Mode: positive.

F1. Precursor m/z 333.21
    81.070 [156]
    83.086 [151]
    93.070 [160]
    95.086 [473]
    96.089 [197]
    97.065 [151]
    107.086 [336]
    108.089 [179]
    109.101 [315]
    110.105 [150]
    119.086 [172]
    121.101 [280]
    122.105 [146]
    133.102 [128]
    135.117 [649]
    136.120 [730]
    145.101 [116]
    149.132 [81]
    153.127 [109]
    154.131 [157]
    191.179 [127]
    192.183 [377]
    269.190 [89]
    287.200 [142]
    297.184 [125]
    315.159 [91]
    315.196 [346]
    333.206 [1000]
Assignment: By mass alone: 153.127 C10H17O+, 149.132 C11H17+, 135.117 C10H15+, 121.101 C9H13+, 119.086 C9H11+, 109.101 C8H13+, 107.086 C8H11+, 97.065 C6H9O+, 95.086 C7H11+, 93.070 C7H9+, 83.086 C6H11+, 81.070 C6H9+. Retention time: 9.6 min.

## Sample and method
Source given for the study: environmental samples
MS platform: Q Exactive
This injection: material: seawater dissolved organic matter; extract: PPL solid-phase extraction, methanol elution; method: C18 reverse phase, positive ESI, Q Exactive; latitude and longitude as deposited: 34.85 N, 121.47 W
Project: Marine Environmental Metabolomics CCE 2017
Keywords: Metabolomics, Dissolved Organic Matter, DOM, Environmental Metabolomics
